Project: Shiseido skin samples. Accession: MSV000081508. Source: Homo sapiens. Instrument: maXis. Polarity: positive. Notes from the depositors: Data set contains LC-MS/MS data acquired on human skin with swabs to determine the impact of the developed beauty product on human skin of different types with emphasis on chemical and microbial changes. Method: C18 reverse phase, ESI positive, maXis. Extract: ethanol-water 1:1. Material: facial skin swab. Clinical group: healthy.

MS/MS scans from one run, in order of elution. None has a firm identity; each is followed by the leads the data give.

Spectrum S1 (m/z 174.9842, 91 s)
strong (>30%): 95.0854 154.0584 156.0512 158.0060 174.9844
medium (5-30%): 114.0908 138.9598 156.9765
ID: Likely inorganic or metal-containing ion. A better scan would help confirm this. (p = 0.68)

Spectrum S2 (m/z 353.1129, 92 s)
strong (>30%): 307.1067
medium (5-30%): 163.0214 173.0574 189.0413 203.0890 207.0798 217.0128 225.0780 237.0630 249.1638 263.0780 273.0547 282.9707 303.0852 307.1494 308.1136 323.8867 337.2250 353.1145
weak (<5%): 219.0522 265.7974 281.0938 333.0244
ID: Tentative composition C19H17N2O5+. A better scan would help confirm this. (p = 0.67).
Fragment ions: m/z 353.1145 C19H17N2O5+ (precursor) | m/z 307.1067 C18H15N2O3+ loss of CH2O2 | m/z 281.0938 C16H13N2O3+ loss of C3H4O2 | m/z 207.0798 C15H11O+ | m/z 173.0574 C6H9N2O4+

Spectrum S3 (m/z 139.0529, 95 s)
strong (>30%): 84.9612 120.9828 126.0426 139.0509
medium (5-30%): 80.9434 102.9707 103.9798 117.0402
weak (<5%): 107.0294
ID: Likely inorganic or metal-containing ion. (p = 0.80)

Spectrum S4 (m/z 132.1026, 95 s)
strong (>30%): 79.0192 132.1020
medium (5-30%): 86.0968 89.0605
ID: Likely formula C6H13NO2 ([M+H]+, ion C6H14NO2+). (p = 0.92).
Chance of each structure for C6H13NO2 [M+H]+: 0.27 Leucine, CC(C)CC(N)C(=O)O | 0.05 Isoleucine, CCC(C)C(N)C(=O)O | 0.04 CCOC(=O)CC(C)N | 0.64 not listed
Fragment ions: m/z 132.1020 C6H14NO2+ (precursor) | m/z 89.0605 C4H9O2+ loss of C2H5N | m/z 86.0968 C5H12N+ loss of CH2O2

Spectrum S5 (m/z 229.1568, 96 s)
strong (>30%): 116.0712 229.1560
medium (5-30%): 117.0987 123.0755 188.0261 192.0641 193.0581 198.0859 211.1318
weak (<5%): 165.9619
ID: Likely formula C11H20N2O3 ([M+H]+, ion C11H21N2O3+). A better scan would help confirm this. (p = 0.91).
Chance of each structure for C11H20N2O3 [M+H]+: 0.26 H-Ile-Pro-OH, CCC(C)C(N)C(=O)N1CCCC1C(=O)O | 0.15 Leucylproline, CC(C)CC(N)C(=O)N1CCCC1C(=O)O | 0.59 not listed
Fragment ions: m/z 229.1560 C11H21N2O3+ (precursor) | m/z 123.0755 C3H11N2O3+ | m/z 116.0712 C5H10NO2+

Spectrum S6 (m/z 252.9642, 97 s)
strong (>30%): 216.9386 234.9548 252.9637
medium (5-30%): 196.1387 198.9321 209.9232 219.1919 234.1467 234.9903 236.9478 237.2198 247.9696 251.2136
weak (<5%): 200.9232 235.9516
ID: Likely inorganic or metal-containing ion. (p = 0.80)

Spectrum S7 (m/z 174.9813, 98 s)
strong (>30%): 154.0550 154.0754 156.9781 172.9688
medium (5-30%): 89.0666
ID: Likely inorganic or metal-containing ion. A better scan would help confirm this. (p = 0.75)

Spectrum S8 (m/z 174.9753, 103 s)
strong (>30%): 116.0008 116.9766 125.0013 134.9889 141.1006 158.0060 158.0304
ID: Likely inorganic or metal-containing ion. A better scan would help confirm this. (p = 0.75)

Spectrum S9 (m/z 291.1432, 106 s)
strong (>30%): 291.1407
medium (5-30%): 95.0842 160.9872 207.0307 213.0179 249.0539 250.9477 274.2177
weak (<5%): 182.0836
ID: Ion formula C11H24NaO7+; adduct and structure open. Another ion of the same compound would help confirm this.

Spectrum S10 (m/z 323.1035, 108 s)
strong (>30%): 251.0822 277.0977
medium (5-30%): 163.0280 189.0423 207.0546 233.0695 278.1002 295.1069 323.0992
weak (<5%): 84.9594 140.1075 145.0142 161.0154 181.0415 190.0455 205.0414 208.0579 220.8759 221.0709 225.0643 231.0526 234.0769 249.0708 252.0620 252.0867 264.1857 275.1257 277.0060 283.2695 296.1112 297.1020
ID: Neutral losses: CO to 295.1069, CH2O2 to 277.0977.

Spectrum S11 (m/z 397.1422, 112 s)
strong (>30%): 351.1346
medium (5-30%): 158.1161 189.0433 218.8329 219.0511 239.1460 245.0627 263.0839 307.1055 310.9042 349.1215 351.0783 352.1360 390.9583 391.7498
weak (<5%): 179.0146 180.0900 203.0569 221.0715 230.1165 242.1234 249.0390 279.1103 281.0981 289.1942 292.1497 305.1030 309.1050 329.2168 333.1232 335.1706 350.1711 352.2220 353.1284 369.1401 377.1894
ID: Formula candidates: C18H25N2O6S+ (83% of fragment height). Neutral losses: CH2O2 to 351.1346.

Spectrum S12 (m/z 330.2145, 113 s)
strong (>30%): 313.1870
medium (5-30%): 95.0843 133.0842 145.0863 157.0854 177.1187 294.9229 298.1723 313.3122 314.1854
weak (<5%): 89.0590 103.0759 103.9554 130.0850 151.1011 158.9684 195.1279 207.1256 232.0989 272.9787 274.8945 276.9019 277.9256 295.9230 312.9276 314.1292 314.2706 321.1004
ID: Formula candidates: C17H29N3NaO2+ (60% of fragment height). Neutral losses: NH3 to 313.1870.

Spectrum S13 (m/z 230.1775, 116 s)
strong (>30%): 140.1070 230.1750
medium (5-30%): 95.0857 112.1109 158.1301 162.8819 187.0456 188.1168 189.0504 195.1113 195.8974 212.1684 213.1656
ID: Likely formula C12H23NO3 ([M+H]+, ion C12H24NO3+). A better scan would help confirm this. (p = 0.82).
Fragment ions: m/z 230.1750 C12H24NO3+ (precursor) | m/z 140.1070 C8H14NO+ loss of C4H10O2 | m/z 112.1109 C7H14N+ | m/z 95.0857 C7H11+

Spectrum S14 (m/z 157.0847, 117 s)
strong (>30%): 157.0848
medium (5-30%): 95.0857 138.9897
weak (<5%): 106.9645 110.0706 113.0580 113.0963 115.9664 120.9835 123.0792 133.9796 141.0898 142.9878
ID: Tentative composition C6H14NaO3+. A better scan would help confirm this.

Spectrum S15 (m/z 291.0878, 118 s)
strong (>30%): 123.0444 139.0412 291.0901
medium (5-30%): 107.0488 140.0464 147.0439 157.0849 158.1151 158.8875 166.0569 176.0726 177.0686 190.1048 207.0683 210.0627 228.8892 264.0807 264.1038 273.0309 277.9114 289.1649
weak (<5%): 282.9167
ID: Likely formula C15H14O6 ([M+H]+, ion C15H15O6+). Some main peaks are unassigned, so the spectrum may be mixed.

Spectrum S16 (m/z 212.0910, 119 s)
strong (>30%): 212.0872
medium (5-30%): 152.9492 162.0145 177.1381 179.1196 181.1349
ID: Ion formula C8H15NNaO4+; adduct and structure open. Another ion of the same compound would help confirm this.
